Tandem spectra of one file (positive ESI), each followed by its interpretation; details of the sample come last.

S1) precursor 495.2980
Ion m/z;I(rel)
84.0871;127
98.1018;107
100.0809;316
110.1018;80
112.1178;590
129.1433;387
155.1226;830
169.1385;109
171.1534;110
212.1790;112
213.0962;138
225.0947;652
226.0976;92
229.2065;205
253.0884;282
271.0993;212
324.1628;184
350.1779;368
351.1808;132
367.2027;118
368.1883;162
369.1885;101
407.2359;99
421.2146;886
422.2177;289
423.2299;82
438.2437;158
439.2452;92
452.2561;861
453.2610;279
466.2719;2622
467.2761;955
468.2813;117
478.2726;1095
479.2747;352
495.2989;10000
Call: Ion C28H39N4O4+, likely [M+H]+ of C28H38N4O4; structure open. Likely class: Macrolactams. Eluted at 3.2 min.
Fragment ions: m/z 253.0884 C16H13O3+ | m/z 324.1628 C20H22NO3+ | m/z 350.1779 C22H24NO3+ | m/z 367.2027 C22H27N2O3+ | m/z 368.1883 C22H26NO4+ | m/z 421.2146 C25H29N2O4+ loss of C3H10N2 | m/z 452.2561 C26H34N3O4+ loss of C2H5N | m/z 466.2719 C27H36N3O4+ loss of CH3N | m/z 478.2726 C28H36N3O4+ loss of NH3 | m/z 495.2989 C28H39N4O4+ precursor
Chance of each structure for C28H38N4O4 [M+H]+: O=C1CC2NCCCNCCCCN(CCCN1)C(=O)CCc1ccc(O)c(c1)Oc1ccc2cc1 (in silico), p=17% | something else, p=83%

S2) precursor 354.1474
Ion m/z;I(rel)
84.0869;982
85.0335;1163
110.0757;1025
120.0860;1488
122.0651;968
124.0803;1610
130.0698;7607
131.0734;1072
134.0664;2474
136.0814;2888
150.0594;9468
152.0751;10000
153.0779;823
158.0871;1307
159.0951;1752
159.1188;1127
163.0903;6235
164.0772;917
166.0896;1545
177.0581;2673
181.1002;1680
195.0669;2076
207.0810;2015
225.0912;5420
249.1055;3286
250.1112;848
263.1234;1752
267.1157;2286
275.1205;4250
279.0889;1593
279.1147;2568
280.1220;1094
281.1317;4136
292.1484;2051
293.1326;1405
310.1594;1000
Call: Losses from the precursor: CO2 to 310.1594, C2H5NO2 to 279.1147. Small ions: 159.1188 C12H15+. Eluted at 3.2 min.

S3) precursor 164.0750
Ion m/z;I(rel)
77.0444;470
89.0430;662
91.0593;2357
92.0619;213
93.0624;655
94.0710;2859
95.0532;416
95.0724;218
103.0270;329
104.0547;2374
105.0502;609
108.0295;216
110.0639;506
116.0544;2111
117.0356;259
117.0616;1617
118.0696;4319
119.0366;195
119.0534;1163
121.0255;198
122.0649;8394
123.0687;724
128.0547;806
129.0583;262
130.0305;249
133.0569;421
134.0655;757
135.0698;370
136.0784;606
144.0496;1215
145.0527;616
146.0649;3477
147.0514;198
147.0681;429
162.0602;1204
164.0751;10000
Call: Best ion formula, uncertain: C6H14NO2S+. A better scan would help confirm this. Eluted at 3.2 min.
Fragment ions: m/z 89.0430 C4H9S+ loss of C2H5NO2 | m/z 91.0593 C4H11S+ loss of C2H3NO2 | m/z 104.0547 C4H10NS+ loss of C2H4O2 | m/z 116.0544 C5H10NS+ loss of CH4O2 | m/z 118.0696 C5H12NS+ loss of CH2O2 | m/z 119.0534 C5H11OS+ loss of CH3NO | m/z 122.0649 C4H12NOS+ loss of C2H2O | m/z 128.0547 C6H10NS+ loss of 2 H2O | m/z 146.0649 C6H12NOS+ loss of H2O | m/z 164.0751 C6H14NO2S+ precursor

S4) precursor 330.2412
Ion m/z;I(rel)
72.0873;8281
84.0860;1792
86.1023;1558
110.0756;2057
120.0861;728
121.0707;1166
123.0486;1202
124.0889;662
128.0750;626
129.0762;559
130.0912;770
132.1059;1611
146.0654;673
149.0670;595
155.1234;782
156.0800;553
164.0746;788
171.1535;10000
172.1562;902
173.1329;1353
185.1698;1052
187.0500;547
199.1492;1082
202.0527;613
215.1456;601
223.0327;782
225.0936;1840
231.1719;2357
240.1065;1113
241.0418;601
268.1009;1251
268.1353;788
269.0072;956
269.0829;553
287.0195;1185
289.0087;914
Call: Best ion formula, uncertain: C16H32N3O4+. Some main peaks are unassigned, so the spectrum may be mixed. Eluted at 3.2 min.

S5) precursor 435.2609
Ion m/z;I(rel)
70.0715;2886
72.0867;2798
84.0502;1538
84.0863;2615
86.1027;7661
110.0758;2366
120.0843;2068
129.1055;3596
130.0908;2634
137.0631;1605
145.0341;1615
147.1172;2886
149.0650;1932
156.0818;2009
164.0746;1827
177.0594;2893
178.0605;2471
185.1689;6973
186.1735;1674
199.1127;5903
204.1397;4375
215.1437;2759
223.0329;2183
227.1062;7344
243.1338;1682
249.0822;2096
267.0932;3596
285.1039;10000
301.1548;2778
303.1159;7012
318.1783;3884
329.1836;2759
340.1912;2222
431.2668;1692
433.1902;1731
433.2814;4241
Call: Small ions: 156.0818 C11H10N+, 147.1172 C11H15+. Eluted at 3.3 min.

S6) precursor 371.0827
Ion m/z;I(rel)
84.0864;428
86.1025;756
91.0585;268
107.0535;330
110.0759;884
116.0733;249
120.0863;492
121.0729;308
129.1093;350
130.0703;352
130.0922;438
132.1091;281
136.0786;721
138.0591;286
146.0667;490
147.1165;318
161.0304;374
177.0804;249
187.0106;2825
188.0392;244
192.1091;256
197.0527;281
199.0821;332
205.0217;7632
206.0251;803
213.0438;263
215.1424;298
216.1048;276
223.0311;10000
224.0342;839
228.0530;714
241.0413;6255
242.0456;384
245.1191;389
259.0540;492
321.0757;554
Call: Reads as metal adduct ion. A better scan would help confirm this. Eluted at 3.3 min.

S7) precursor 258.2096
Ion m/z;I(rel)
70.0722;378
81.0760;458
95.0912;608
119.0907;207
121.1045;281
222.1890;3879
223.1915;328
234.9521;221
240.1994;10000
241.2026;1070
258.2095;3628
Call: Losses from the precursor: H2O to 240.1994, 2 H2O to 222.1890. Eluted at 3.3 min.

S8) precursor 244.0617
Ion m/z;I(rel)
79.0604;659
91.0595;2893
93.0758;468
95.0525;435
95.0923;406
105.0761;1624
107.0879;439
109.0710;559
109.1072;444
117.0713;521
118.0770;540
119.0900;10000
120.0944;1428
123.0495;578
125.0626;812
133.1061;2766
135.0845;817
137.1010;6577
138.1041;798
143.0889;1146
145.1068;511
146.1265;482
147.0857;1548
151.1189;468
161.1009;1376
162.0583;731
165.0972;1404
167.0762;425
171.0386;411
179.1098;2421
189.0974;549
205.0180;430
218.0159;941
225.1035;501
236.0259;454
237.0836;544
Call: Best ion formula, uncertain: C8H15NNaO4S+. Another ion of the same compound would help confirm this. Some main peaks are unassigned, so the spectrum may be mixed. Eluted at 3.4 min.

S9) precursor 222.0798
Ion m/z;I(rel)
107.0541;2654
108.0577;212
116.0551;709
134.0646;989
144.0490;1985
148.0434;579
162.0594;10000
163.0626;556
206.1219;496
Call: Ion C8H16NO4S+, likely [M+H]+ of C8H15NO4S; structure open. Eluted at 3.4 min.
Fragment ions: m/z 107.0541 C4H11OS+ | m/z 134.0646 C5H12NOS+ loss of C3H4O3 | m/z 144.0490 C6H10NOS+ loss of C2H6O3 | m/z 148.0434 C5H10NO2S+ loss of C3H6O2 | m/z 162.0594 C6H12NO2S+ loss of C2H4O2

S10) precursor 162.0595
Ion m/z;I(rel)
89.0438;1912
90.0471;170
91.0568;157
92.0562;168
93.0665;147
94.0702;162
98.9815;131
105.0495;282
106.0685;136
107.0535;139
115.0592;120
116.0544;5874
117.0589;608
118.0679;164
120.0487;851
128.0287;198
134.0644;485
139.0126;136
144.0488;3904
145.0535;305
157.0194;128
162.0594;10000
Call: Ion C6H12NO2S+, likely [M+H]+ of C6H11NO2S; structure open. Eluted at 3.4 min.
Fragment ions: m/z 116.0544 C5H10NS+ loss of CH2O2 | m/z 120.0487 C4H10NOS+ loss of C2H2O | m/z 134.0644 C5H12NOS+ loss of CO | m/z 144.0488 C6H10NOS+ loss of H2O | m/z 162.0594 C6H12NO2S+ precursor

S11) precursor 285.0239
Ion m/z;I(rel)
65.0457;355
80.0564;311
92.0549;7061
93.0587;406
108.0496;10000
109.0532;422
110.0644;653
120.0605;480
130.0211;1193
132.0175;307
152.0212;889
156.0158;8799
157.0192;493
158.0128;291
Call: [M+H]+ of C10H9ClN4O2S, probably Sulfachloropyridazine, Nc1ccc(S(=O)(=O)Nc2ccc(Cl)nn2)cc1. Some main peaks are unassigned, so the spectrum may be mixed. Eluted at 3.4 min.

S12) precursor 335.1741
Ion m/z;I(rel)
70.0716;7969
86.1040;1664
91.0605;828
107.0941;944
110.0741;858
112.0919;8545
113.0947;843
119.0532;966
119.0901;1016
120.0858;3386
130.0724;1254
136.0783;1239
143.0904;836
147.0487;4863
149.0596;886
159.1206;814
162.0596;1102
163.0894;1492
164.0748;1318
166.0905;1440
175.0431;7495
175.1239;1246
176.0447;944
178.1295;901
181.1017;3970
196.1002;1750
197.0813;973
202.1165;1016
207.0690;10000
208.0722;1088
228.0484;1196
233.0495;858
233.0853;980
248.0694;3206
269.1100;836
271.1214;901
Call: Best ion formula, uncertain: C16H23N4O4+. A better scan would help confirm this. Some main peaks are unassigned, so the spectrum may be mixed. Eluted at 3.4 min.

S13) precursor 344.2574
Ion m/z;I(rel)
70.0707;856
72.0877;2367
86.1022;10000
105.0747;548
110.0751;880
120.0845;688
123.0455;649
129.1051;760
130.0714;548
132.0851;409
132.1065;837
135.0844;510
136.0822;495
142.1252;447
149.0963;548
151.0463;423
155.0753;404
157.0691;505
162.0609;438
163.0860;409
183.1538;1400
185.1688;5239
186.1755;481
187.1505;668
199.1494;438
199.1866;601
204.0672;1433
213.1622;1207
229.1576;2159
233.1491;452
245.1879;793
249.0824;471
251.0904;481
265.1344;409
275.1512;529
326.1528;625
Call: Ion C17H34N3O4+, likely [M+H]+ of C17H33N3O4; structure open. Some main peaks are unassigned, so the spectrum may be mixed. Eluted at 3.4 min.

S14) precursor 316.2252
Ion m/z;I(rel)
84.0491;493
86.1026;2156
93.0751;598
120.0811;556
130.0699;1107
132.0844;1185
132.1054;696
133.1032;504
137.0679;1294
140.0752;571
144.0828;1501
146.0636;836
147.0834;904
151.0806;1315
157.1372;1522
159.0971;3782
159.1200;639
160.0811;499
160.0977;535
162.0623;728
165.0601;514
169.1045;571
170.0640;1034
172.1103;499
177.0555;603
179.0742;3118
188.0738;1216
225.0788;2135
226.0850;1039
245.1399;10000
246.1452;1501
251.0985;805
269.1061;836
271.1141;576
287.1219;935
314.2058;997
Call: Best ion formula, uncertain: C15H30N3O4+. A better scan would help confirm this. Some main peaks are unassigned, so the spectrum may be mixed. Eluted at 3.4 min.

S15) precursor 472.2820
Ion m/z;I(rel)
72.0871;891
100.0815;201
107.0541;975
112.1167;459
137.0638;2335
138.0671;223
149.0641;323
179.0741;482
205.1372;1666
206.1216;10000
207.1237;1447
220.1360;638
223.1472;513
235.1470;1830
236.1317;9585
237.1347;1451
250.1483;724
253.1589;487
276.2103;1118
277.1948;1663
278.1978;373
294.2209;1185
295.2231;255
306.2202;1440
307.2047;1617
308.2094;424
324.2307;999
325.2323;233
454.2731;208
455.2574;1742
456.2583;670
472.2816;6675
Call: Best ion formula, uncertain: C26H38N3O5+. Eluted at 3.5 min.
Fragment ions: m/z 220.1360 C13H18NO2+ | m/z 235.1470 C13H19N2O2+ | m/z 236.1317 C16H16N2+• | m/z 306.2202 C17H28N3O2+ | m/z 307.2047 C17H27N2O3+ | m/z 324.2307 C17H30N3O3+ | m/z 455.2574 C26H35N2O5+ loss of NH3 | m/z 472.2816 C26H38N3O5+ precursor
Chance of each structure for C26H37N3O5 [M+H]+: COc1cc(CCC(=O)NCCCN(CCCCN)C(=O)CCc2ccc(O)cc2)ccc1O (in silico), p=7% | COc1cc(CCC(=O)NCCCCNCCCNC(=O)CCc2ccc(O)cc2)ccc1O (in silico), p=3% | something else, p=90%

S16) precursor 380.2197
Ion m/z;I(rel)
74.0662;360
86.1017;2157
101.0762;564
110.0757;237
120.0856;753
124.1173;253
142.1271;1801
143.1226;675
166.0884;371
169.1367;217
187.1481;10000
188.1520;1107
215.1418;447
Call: Ion C19H30N3O5+, likely [M+H]+ of C19H29N3O5; structure open. Likely class: Polypeptides. Eluted at 3.5 min.
Fragment ions: m/z 187.1481 C14H19+ | m/z 215.1418 C10H19N2O3+
Chance of each structure for C19H29N3O5 [M+H]+: Thr-Leu-Phe, CC(C)CC(NC(=O)C(N)C(C)O)C(=O)NC(Cc1ccccc1)C(=O)O, p=12% | Thr-Ile-Phe, CCC(C)C(NC(=O)C(N)C(C)O)C(=O)NC(Cc1ccccc1)C(=O)O, p=11% | something else, p=77%

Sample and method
Source: Mus musculus
Instrument: impact
Sample: method: LC-MS C18 positive ESI, maXis Impact; material: feces; time: day 35 post-infection; infection phase: post; health: Chagas disease (infected); treatment: Trypanosoma cruzi infection (CL+Luc); extract: 50% methanol; latitude and longitude as deposited: 32.84 N, 117.26 W
Repository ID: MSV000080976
